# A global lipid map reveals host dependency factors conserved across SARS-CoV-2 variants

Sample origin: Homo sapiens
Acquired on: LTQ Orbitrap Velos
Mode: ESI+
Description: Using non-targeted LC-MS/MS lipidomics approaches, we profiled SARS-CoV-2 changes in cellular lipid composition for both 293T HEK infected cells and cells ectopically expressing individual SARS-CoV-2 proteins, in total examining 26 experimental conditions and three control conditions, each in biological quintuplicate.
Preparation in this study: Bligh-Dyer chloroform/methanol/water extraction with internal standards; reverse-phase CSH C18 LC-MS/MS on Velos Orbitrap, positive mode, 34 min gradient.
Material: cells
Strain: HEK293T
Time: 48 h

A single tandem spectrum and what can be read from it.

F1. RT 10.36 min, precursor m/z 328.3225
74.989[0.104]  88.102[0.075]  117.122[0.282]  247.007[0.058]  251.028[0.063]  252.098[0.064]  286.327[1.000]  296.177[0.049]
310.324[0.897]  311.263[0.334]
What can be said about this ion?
Ion formula probably C20H42NO2+. This scan alone may not settle the call. Much of the strong signal is not assigned to this ion.
